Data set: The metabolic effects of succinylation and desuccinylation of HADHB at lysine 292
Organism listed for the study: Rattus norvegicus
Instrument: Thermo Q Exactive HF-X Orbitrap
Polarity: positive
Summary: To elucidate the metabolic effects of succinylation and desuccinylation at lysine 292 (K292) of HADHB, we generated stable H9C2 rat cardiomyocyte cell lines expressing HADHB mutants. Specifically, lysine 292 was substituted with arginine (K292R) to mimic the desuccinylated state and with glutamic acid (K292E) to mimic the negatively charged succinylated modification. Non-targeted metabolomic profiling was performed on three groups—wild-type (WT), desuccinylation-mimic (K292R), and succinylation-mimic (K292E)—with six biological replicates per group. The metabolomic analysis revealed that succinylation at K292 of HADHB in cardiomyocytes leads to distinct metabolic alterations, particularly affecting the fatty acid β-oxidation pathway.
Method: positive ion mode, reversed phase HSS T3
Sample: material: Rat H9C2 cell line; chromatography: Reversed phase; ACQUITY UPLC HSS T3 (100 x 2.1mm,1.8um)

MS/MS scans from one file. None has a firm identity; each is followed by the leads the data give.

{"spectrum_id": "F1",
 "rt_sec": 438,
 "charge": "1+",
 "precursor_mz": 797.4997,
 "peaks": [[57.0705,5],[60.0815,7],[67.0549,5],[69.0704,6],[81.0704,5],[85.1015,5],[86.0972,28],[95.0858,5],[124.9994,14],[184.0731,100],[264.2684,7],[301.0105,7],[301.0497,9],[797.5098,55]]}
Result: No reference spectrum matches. No confident formula. Fragments with one fitting formula: 95.0858 C7H11+, 86.0972 C5H12N+, 81.0704 C6H9+, 69.0704 C5H9+, 60.0815 C3H10N+.

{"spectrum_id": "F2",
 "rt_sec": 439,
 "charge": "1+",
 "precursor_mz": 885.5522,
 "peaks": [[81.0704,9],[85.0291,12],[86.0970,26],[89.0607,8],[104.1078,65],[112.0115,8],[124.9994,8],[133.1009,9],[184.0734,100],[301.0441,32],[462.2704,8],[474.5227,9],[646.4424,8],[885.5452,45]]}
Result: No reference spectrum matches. No confident formula. Fragments with one fitting formula: 133.1009 C10H13+, 104.1078 C5H14NO+, 86.0970 C5H12N+, 85.0291 C4H5O2+, 81.0704 C6H9+. Commonly read as 104.1078 (choline), though other structures fit.

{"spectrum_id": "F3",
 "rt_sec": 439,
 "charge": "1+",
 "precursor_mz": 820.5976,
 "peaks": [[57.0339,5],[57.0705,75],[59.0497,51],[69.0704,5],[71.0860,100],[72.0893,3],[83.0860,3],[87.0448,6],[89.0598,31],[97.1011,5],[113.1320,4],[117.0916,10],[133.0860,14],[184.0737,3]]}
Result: Likely formula C40H82O15 ([M+NH4]+, ion C40H86NO15+).
Assigned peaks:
- 133.0860 = C6H13O3+
- 117.0916 = C6H13O2+
- 113.1320 = C8H17+
- 97.1011 = C7H13+
- 89.0598 = C4H9O2+
- 87.0448 = C4H7O2+
- 71.0860 = C5H11+
- 69.0704 = C5H9+
- 59.0497 = C3H7O+
- 57.0705 = C4H9+
- 57.0339 = C3H5O+
Chance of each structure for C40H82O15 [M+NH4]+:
- CCCCCCCCOCC(C)OCC(C)OCC(C)OCC(C)OCCOCCOCCOCCOCCOCCOCCOCCOCCOCCO (in silico) (21%)
- other (79%)
